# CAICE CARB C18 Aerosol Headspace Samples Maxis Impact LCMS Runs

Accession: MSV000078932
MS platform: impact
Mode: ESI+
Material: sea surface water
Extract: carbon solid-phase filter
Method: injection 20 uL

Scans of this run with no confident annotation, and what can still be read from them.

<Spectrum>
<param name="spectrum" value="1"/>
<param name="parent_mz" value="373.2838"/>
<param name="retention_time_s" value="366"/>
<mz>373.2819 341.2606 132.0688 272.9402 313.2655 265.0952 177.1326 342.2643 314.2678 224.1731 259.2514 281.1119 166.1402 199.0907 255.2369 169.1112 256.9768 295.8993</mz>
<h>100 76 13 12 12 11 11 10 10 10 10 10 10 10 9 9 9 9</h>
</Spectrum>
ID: Precursor loses CH4O to 341.2606, C2H4O2 to 313.2655. Formula candidates: C23H37N2O2+ (score 0.12, explains 41%).

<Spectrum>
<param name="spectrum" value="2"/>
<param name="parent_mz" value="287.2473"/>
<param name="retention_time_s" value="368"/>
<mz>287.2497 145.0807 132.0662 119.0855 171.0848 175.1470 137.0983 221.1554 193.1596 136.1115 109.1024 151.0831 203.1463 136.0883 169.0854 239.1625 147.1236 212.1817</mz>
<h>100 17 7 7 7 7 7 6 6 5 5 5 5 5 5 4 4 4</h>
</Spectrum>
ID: Small ions: 109.1024 C8H13+.

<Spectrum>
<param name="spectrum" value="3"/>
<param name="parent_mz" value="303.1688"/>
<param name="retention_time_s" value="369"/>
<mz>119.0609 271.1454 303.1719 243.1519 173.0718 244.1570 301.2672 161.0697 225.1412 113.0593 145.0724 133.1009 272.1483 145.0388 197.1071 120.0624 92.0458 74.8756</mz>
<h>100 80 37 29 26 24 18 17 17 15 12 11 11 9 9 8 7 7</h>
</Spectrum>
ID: Precursor loses CH4O to 271.1454. Formula candidates: C17H23N2O3+ (score 0.62, explains 78%). Top candidate: [M+H]+ of C17H22N2O3. Under C17H23N2O3+: fragment formulas: 271.1454 C16H19N2O2+, 243.1519 C15H19N2O+, 225.1412 C15H17N2+, 197.1071 C13H13N2+, 173.0718 C10H9N2O+, 161.0697 C9H9N2O+, 145.0388 C8H5N2O+, 133.1009 C10H13+, 119.0609 C7H7N2+, 113.0593 C6H9O2+.

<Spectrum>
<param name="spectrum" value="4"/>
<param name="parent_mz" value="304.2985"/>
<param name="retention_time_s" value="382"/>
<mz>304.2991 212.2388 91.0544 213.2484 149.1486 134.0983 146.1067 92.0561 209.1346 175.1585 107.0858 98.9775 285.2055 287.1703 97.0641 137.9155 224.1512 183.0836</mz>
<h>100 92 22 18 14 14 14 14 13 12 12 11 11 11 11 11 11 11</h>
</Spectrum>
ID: Tentatively Benzododecinium, CCCCCCCCCCCC[N+](C)(C)Cc1ccccc1 or a related isomer (C21H38N, [M]+).

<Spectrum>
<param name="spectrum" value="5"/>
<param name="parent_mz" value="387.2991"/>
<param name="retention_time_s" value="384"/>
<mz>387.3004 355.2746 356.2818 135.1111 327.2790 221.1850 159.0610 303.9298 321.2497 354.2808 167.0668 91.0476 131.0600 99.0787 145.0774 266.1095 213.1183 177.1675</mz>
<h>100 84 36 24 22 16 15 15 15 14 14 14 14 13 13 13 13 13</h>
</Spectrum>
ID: Best ion formula, uncertain: C24H39N2O2+.

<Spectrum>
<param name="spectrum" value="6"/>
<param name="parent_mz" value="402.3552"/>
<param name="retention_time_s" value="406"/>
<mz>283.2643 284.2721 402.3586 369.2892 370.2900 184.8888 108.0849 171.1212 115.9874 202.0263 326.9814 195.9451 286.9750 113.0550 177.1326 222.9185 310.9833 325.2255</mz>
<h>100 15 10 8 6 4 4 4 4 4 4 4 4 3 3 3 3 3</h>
<ann>"C18H35O2+" "" "C23H48NO4+ precursor" "" "" "" "" "" "" "" "" "" "" "" "" "" "" ""</ann>
</Spectrum>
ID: Best ion formula, uncertain: C23H48NO4+.

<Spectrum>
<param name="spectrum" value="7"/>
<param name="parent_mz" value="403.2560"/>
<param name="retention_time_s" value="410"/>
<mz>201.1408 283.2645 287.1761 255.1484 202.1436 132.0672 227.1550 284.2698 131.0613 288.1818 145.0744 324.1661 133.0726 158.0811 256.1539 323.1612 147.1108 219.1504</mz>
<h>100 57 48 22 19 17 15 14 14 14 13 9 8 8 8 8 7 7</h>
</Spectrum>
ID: Formula candidates: C23H35N2O4+ (score 0.21, explains 79%).

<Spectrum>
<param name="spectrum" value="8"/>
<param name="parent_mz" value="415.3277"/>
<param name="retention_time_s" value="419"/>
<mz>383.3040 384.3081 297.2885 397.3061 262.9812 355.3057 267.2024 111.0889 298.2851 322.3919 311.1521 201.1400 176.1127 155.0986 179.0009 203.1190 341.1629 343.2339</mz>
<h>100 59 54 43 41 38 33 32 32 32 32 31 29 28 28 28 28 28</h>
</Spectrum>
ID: Precursor loses CH4O to 383.3040, C2H4O2 to 355.3057.

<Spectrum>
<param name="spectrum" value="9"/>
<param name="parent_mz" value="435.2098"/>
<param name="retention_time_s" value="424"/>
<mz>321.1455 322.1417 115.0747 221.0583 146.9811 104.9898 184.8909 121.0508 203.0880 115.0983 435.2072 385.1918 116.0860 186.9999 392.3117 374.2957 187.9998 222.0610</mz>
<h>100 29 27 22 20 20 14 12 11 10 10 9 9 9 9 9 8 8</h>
<ann>"" "" "C6H11O2+" "" "C2H5NaO4P+" "" "" "C4H9O4+" "" "" "C18H37NaO8P+ precursor" "" "" "" "" "" "" ""</ann>
</Spectrum>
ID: Likely formula C18H37O8P ([M+Na]+, ion C18H37NaO8P+). This scan alone may not settle the call.
Possible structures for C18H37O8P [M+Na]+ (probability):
- bis(2-butoxyethyl) 2-(4-oxobutoxy)ethyl phosphate, CCCCOCCOP(=O)(OCCOCCCC)OCCOCCCC=O (32%)
- something else (68%)

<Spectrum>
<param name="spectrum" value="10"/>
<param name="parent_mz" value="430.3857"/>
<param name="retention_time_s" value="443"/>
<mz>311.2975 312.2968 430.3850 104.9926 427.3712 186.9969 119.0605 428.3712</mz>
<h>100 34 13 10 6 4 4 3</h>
<ann>"C20H39O2+" "" "C25H52NO4+ precursor" "" "" "" "" ""</ann>
</Spectrum>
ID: Best ion formula, uncertain: C25H52NO4+. This scan alone may not settle the call.

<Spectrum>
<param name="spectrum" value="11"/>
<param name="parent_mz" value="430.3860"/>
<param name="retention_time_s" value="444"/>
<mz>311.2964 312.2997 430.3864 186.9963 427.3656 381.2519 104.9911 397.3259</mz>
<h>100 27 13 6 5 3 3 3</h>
<ann>"C20H39O2+" "" "C25H52NO4+ precursor" "" "" "" "" ""</ann>
</Spectrum>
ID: Tentatively bis(2-hydroxyethyl)-methyl-(2-octadecanoyloxyethyl)azanium, CCCCCCCCCCCCCCCCCC(=O)OCC[N+](C)(CCO)CCO or a related isomer (C25H52NO4, [M]+).
Possible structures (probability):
- bis(2-hydroxyethyl)-methyl-(2-octadecanoyloxyethyl)azanium, CCCCCCCCCCCCCCCCCC(=O)OCC[N+](C)(CCO)CCO as [M]+ (57%)
- 2-(2-prop-2-enoxyethoxy)ethyl octadecanoate, C=CCOCCOCCOC(=O)CCCCCCCCCCCCCCCCC as [M+NH4]+ (4%)
- 2-[2-[2-(methylamino)ethoxy]ethoxy]ethyl octadecanoate, CCCCCCCCCCCCCCCCCC(=O)OCCOCCOCCNC as [M+H]+ (3%)
- something else (36%)

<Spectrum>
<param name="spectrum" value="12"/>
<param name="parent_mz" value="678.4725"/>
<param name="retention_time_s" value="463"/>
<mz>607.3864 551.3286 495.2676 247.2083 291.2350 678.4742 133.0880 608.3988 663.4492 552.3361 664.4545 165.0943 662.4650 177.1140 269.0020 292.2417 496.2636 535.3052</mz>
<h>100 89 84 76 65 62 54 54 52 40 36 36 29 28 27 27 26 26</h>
<ann>"" "" "" "C17H27O+" "C19H31O2+" "C35H68NO11+ precursor" "" "C30H58NO11+" "" "C26H50NO11+" "" "" "" "C8H17O4+" "" "" "" "C26H47O11+"</ann>
</Spectrum>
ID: Best ion formula, uncertain: C35H68NO11+.

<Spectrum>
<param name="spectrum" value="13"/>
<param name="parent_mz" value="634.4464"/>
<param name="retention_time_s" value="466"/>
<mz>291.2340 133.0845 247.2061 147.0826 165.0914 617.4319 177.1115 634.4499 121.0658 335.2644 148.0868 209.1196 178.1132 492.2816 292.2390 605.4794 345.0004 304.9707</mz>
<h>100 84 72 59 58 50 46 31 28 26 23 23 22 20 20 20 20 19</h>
<ann>"C19H31O2+" "C6H13O3+" "C17H27O+" "" "C10H13O2+" "C33H61O10+" "C8H17O4+" "C33H64NO10+ precursor" "C8H9O+" "" "" "" "" "C23H42NO10+" "" "" "" ""</ann>
</Spectrum>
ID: Best ion formula, uncertain: C33H64NO10+.

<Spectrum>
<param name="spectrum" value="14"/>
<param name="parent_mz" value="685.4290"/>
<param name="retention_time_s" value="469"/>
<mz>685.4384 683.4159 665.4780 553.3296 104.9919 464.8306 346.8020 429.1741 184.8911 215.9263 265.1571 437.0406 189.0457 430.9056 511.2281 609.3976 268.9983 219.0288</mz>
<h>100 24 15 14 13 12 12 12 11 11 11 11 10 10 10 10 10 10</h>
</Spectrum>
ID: Best ion formula, uncertain: C42H63NaO4P+. This ion alone may not settle the call.

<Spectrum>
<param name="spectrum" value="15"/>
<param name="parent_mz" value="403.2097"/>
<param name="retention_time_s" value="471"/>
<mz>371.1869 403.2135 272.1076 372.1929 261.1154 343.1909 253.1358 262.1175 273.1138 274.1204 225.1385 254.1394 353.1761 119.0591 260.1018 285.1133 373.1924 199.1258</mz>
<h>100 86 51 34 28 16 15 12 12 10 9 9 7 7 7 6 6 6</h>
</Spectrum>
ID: Precursor loses CH4O to 371.1869, C2H4O2 to 343.1909. Formula candidates: C21H28FN4O3+ (score 0.46, explains 100%).

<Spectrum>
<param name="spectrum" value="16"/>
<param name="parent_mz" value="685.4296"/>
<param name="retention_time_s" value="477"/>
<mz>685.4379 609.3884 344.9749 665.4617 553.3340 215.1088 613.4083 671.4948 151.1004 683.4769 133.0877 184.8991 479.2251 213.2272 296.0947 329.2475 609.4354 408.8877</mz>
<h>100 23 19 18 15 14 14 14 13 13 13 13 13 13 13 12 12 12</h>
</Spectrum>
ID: Best ion formula, uncertain: C42H63NaO4P+. This ion alone may not settle the call.

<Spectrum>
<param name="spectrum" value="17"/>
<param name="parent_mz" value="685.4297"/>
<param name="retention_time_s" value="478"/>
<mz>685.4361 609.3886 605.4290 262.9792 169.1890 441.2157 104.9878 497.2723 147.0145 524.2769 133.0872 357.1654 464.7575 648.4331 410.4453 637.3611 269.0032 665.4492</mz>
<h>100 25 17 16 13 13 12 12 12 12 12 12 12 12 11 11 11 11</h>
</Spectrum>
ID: Best ion formula, uncertain: C42H63NaO4P+. This ion alone may not settle the call.

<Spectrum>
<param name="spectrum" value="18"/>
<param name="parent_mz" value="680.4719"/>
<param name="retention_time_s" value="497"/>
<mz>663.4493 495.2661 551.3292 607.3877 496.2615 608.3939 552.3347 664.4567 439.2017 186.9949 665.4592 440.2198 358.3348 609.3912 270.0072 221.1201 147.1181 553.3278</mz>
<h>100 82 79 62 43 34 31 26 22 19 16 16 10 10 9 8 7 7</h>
<ann>"C42H64O4P+" "C30H40O4P+" "C34H48O4P+" "C38H56O4P+" "C29H39NO4P+" "" "" "C41H63NO4P+" "C26H32O4P+" "" "" "" "" "" "" "" "C11H15+" ""</ann>
</Spectrum>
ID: Best ion formula, uncertain: C42H67NO4P+. Likely class: Organic phosphoric acids and derivatives.

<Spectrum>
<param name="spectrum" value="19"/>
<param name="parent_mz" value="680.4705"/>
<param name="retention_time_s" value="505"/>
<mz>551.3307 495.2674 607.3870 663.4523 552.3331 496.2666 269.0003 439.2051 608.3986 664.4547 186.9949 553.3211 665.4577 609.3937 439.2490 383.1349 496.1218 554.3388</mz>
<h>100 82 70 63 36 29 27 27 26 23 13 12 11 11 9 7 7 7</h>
<ann>"C34H48O4P+" "C30H40O4P+" "C38H56O4P+" "C42H64O4P+" "" "C29H39NO4P+" "" "C26H32O4P+" "" "" "" "" "" "" "" "" "" ""</ann>
</Spectrum>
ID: Best ion formula, uncertain: C42H67NO4P+.

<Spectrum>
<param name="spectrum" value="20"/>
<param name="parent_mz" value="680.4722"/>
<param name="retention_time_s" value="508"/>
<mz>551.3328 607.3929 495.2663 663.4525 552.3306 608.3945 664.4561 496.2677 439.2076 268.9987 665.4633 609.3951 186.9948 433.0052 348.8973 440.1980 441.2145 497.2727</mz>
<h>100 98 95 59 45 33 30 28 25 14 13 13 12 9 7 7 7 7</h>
<ann>"C34H48O4P+" "C38H56O4P+" "C30H40O4P+" "C42H64O4P+" "" "" "C41H63NO4P+" "" "C26H32O4P+" "" "" "" "" "" "" "C25H31NO4P+" "" ""</ann>
</Spectrum>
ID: Best ion formula, uncertain: C42H67NO4P+.

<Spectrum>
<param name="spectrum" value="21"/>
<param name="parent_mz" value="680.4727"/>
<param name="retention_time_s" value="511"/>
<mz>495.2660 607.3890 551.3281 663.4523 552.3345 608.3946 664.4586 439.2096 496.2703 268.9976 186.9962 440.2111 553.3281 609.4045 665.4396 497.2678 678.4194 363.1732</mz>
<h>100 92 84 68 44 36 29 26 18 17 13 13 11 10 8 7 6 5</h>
<ann>"C30H40O4P+" "C38H56O4P+" "C34H48O4P+" "C42H64O4P+" "" "" "" "" "" "" "" "" "" "C38H58O4P+" "" "" "" ""</ann>
</Spectrum>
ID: Likely Tris(2,4-di-tert-butylphenyl)phosphate, CC(C)(C)c1ccc(OP(=O)(Oc2ccc(C(C)(C)C)cc2C(C)(C)C)Oc2ccc(C(C)(C)C)cc2C(C)(C)C)c(C(C)(C)C)c1 (C42H63O4P, [M+NH4]+).
Possible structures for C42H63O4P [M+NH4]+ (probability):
- Tris(2,4-di-tert-butylphenyl)phosphate, CC(C)(C)c1ccc(OP(=O)(Oc2ccc(C(C)(C)C)cc2C(C)(C)C)Oc2ccc(C(C)(C)C)cc2C(C)(C)C)c(C(C)(C)C)c1 (78%)
- something else (22%)

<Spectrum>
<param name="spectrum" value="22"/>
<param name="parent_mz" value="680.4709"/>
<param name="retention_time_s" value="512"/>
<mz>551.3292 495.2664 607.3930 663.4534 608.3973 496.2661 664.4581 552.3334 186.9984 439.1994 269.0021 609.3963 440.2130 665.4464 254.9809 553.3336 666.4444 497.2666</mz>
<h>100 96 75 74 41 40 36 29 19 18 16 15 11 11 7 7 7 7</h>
<ann>"C34H48O4P+" "C30H40O4P+" "C38H56O4P+" "C42H64O4P+" "" "C29H39NO4P+" "" "" "" "C26H32O4P+" "" "" "" "" "" "" "" ""</ann>
</Spectrum>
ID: Best ion formula, uncertain: C42H67NO4P+.

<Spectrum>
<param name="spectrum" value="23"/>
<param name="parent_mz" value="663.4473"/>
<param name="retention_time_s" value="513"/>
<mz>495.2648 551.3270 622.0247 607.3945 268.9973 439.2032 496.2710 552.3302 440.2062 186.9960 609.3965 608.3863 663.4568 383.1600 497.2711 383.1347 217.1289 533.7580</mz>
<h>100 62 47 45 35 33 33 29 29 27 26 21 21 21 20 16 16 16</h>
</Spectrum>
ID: Likely formula C42H63O4P ([M+H]+, ion C42H64O4P+).

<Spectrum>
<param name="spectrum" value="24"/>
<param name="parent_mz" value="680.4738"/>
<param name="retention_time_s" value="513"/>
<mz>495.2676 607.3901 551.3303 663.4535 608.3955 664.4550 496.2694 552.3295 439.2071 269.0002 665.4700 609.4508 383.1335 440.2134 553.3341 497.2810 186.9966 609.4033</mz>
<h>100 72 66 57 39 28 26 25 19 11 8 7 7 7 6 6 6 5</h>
<ann>"C30H40O4P+" "C38H56O4P+" "C34H48O4P+" "C42H64O4P+" "" "" "" "C33H47NO4P+" "C26H32O4P+" "" "" "" "" "" "" "C30H42O4P+" "" "C38H58O4P+"</ann>
</Spectrum>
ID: Best ion formula, uncertain: C42H67NO4P+.

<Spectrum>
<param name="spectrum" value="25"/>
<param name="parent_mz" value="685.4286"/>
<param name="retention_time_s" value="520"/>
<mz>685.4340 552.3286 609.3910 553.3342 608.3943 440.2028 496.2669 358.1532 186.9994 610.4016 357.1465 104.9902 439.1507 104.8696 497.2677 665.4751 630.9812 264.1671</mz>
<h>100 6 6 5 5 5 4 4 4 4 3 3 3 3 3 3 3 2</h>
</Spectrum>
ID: Composition C42H63NaO4P+; not identified further. This ion alone may not settle the call.
